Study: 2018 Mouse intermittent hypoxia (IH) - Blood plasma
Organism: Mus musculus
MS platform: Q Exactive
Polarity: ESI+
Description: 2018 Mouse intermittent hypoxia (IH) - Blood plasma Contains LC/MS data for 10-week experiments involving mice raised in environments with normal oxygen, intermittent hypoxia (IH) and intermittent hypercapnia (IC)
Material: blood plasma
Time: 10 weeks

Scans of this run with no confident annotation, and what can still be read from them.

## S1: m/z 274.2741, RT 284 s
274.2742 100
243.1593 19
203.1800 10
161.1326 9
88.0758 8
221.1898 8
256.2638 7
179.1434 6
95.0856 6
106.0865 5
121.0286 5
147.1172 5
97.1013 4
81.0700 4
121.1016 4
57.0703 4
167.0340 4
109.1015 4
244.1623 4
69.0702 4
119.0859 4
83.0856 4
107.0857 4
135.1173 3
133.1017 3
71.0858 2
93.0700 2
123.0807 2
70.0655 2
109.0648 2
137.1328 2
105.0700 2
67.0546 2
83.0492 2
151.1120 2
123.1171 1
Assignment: The ion is C16H36NO2+.

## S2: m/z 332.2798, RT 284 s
135.1173 100 C10H15+
95.0856 46 C7H11+
191.1800 35
109.1015 31 C8H13+
107.0858 29 C8H11+
121.1016 28 C9H13+
153.1277 26 C10H17O+
83.0857 19 C6H11+
93.0700 15 C7H9+
149.1328 14 C11H17+
69.0702 14 C5H9+
136.1207 13
81.0701 10 C6H9+
57.0704 10 C4H9+
97.0650 9 C6H9O+
314.0853 9
209.1905 7
59.0496 7 C3H7O+
192.1835 7
67.0546 7 C5H7+
123.1173 6 C9H15+
119.0859 6 C9H11+
125.0966 6 C8H13O+
85.0650 5 C5H9O+
111.0805 5 C7H11O+
279.2322 5 C18H31O2+ (loss of 2 H2O + NH3)
151.1485 3
97.1015 3
154.1311 3
55.0547 3
71.0494 2
122.1048 2
87.0442 2
91.0543 2
105.0702 2
79.0544 2
Assignment: Ion C18H38NO4+, likely [M+NH4]+ of C18H34O4; structure open.
Structure candidates for C18H34O4 [M+NH4]+, most likely first: CC(C)CC(C)(C#CC(C)(CC(C)C)OCCO)OCCO (0.29) | other (0.71)

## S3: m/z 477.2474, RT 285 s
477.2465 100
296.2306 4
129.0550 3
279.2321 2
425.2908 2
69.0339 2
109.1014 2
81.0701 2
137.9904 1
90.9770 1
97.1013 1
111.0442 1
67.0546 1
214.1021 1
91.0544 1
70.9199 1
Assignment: Fragments with one fitting formula: 129.0550 C6H9O3+, 111.0442 C6H7O2+, 109.1014 C8H13+, 97.1013 C7H13+, 91.0544 C7H7+, 81.0701 C6H9+, 69.0339 C4H5O+, 67.0546 C5H7+.

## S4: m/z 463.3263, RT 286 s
69.0339 100 C4H5O+
129.0551 91 C6H9O3+
95.0856 78 C7H11+
81.0337 73 C5H5O+
81.0701 72 C6H9+
97.1014 70 C7H13+
83.0493 65 C5H7O+
111.0444 65 C6H7O2+
299.2580 58 C18H35O3+
83.0857 56 C6H11+
69.0703 55 C5H9+
245.2265 51 C18H29+
263.2377 50
57.0704 50 C4H9+
109.1013 49 C8H13+
71.0859 46 C5H11+
67.0546 38 C5H7+
123.1172 37 C9H15+
111.1172 31 C8H15+
281.2472 29 C18H33O2+
133.1017 27 C10H13+
141.1280 27 C9H17O+
155.1436 25 C10H19O+
147.1174 23 C11H15+
55.0548 23 C4H7+
121.1016 22 C9H13+
107.0857 14 C8H11+
147.0659 14 C6H11O4+
57.0340 12 C3H5O+
427.3059 12 C24H43O6+ (loss of 2 H2O)
161.1327 12 C12H17+
179.1435 11 C12H19O+
300.2613 11
93.0700 11 C7H9+
264.2404 11
85.1015 11 C6H13+
Assignment: Ion C24H47O8+, likely [M+H]+ of C24H46O8; structure open.
Structure candidates for C24H46O8 [M+H]+, most likely first: CCCCCCCCC1OC1CCCCCCCC(=O)OCC(O)C(O)C(O)C(O)CO (0.09) | CCCCCCCCC(O)C(O)CCCCCCCC(=O)OCC(O)C1OCC(O)C1O (in silico) (0.07) | other (0.84)

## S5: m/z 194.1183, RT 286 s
194.1183 100 precursor
135.0445 47 C8H7O2+ (loss of C3H9N)
113.9640 28
58.0656 17 C3H8N+
131.9747 14
111.9686 6
172.9779 6
149.9619 4
71.9521 4
72.9375 4
125.9645 4
136.0478 3
130.9893 3
140.9517 3
107.0492 2 C7H7O+ (loss of C4H9NO)
118.9435 2
119.9511 2
112.9670 2
129.9794 2
167.9723 2
89.0598 2
131.9512 2
112.9787 2
121.1014 2
111.0807 1
83.9300 1
Assignment: Tentatively (4-carboxyphenyl)methyl-trimethylazanium, C[N+](C)(C)Cc1ccc(C(=O)O)cc1 (C11H16NO2, [M]+).
Structure candidates for C11H16NO2 [M]+, most likely first: (4-carboxyphenyl)methyl-trimethylazanium, C[N+](C)(C)Cc1ccc(C(=O)O)cc1 (0.59) | other (0.41)

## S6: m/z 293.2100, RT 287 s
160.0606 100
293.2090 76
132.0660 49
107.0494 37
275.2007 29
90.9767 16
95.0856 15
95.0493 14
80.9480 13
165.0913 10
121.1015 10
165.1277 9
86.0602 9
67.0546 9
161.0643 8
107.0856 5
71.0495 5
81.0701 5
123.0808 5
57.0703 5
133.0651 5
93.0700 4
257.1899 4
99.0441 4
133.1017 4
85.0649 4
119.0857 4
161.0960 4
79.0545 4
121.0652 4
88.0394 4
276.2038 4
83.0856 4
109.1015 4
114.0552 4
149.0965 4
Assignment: Losses from the precursor: H2O to 275.2007. Fragments with one fitting formula: 165.1277 C11H17O+, 123.0808 C8H11O+, 121.1015 C9H13+, 107.0856 C8H11+, 107.0494 C7H7O+, 95.0856 C7H11+, 95.0493 C6H7O+, 86.0602 C4H8NO+, 81.0701 C6H9+, 71.0495 C4H7O+, 67.0546 C5H7+, 57.0703 C4H9+.

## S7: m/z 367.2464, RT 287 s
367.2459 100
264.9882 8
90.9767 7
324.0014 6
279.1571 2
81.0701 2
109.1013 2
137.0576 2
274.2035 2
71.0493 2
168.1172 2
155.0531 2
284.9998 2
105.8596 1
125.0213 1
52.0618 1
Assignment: Ion formula probably C19H36NaO5+. This scan alone may not settle the call.

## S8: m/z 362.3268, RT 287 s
362.3268 100 precursor
120.1025 28 C5H14NO2+
57.0704 17 C4H9+
81.0700 14 C6H9+
299.1537 14
95.0857 13 C7H11+
90.9767 11
101.0600 10 C5H9O2+
69.0702 10 C5H9+
113.0965 9 C7H13O+
93.0701 6 C7H9+
102.0916 6 C5H12NO+
346.2741 6
80.9482 6
95.0492 6 C6H7O+
111.0443 6 C6H7O2+
277.2167 5
105.0700 5 C8H9+
75.0444 4 C3H7O2+
97.0651 4 C6H9O+
67.0546 4 C5H7+
309.2429 4
295.2274 4
109.0651 4 C7H9O+
291.2327 4
71.0495 4 C4H7O+
149.0236 4
155.0701 4
149.0964 4 C10H13O+
107.0492 3 C7H7O+
317.1638 3
85.1014 3 C6H13+
141.0917 3 C8H13O2+
121.1017 3 C9H13+
151.0756 3
133.1017 3 C10H13+
Assignment: Ion formula probably C20H44NO4+.

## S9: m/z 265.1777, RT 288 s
265.1783 100 precursor
95.0856 58 C7H11+
109.1013 46 C8H13+
81.0701 38 C6H9+
107.0857 30 C8H11+
57.0704 28 C4H9+
69.0703 25 C5H9+
93.0700 22 C7H9+
121.1016 13 C9H13+
224.0917 12
97.0649 12 C6H9O+
67.0546 12 C5H7+
69.0451 11
123.1173 10 C9H15+
122.0716 9
123.0807 9 C8H11O+
221.1904 9
83.0858 8 C6H11+
79.0544 8 C6H7+
97.1015 8 C7H13+
133.1016 8 C10H13+
220.9059 7
119.0861 7 C9H11+
135.1174 7 C10H15+
80.9480 6
208.9392 6
85.1014 6 C6H13+
113.0032 6
55.0547 5 C4H7+
68.8797 5
52.9897 4
Assignment: Ion formula probably C14H26NaO3+.

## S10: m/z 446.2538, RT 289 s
119.0859 100 C9H11+
135.0809 32 C9H11O+
120.0892 11
107.0858 6 C8H11+
69.0338 5 C4H5O+
129.0550 4
147.0656 3
415.2121 3
111.0443 2
281.1383 2
136.0842 2
Assignment: Ion C25H36NO6+, likely [M+NH4]+ of C25H32O6; structure open.
Structure candidates for C25H32O6 [M+NH4]+, most likely first: Cc1ccc(C2OC(C(O)CO)C3OC(c4ccc(C)c(C)c4)OC(C)C3O2)cc1C (0.13) | Cc1ccc(C2OC3COC(c4ccc(C(C)C)cc4)OC3C(C(O)CO)O2)cc1C (0.09) | Cc1ccc(C2OCC3OC(c4ccc(C(C)C)cc4)OC(C(O)CO)C3O2)cc1C (0.05) | other (0.73)

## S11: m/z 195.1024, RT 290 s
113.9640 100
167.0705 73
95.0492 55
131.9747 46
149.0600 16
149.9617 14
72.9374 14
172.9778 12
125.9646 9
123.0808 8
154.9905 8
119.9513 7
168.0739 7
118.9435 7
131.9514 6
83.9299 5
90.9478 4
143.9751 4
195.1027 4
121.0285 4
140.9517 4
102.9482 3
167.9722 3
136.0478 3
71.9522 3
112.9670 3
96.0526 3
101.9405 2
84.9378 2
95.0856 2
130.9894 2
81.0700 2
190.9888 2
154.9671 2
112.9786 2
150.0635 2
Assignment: Ion C11H15O3+, likely [M+H]+ of C11H14O3; structure open. Much of the strong signal is not assigned to this ion.

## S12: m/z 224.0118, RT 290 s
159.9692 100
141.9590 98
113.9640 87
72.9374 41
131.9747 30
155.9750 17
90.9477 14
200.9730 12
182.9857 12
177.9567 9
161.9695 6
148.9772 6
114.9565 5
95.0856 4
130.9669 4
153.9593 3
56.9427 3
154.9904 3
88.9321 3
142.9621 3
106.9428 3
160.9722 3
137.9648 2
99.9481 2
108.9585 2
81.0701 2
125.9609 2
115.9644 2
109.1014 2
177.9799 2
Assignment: Reads as inorganic or metal-containing ion.

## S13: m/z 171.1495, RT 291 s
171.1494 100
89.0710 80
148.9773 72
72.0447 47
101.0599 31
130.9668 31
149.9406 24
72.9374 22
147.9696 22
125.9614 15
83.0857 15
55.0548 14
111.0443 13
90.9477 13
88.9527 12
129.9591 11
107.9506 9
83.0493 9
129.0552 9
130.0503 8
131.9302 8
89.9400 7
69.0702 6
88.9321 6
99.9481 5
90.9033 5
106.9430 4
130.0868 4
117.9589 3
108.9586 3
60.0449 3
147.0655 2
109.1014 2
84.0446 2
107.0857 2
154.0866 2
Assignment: The ion is C9H19N2O+. Much of the strong signal is not assigned to this ion.

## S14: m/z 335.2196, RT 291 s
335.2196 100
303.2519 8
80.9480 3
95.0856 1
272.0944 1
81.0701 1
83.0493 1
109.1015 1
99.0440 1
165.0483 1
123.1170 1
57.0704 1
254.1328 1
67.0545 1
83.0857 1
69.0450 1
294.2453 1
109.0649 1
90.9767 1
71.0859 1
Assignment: Ion formula probably C18H32NaO4+. This scan alone may not settle the call.

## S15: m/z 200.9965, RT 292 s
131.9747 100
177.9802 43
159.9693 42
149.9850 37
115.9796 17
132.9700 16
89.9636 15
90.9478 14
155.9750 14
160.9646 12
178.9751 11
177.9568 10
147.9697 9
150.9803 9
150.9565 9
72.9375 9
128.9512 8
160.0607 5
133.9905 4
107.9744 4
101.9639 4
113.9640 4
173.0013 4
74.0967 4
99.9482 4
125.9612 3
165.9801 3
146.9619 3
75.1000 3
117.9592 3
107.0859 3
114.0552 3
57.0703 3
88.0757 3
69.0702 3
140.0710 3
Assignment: Reads as inorganic or metal-containing ion.

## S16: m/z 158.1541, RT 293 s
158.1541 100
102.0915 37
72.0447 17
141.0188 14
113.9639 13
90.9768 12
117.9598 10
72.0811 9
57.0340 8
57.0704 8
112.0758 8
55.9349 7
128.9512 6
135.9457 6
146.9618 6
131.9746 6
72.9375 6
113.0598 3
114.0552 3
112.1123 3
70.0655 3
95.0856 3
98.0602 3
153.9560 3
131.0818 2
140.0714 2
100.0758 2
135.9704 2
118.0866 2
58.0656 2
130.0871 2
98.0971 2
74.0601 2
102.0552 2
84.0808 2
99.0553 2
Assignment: Ion C9H20NO+, likely [M+H]+ of C9H19NO; structure open.
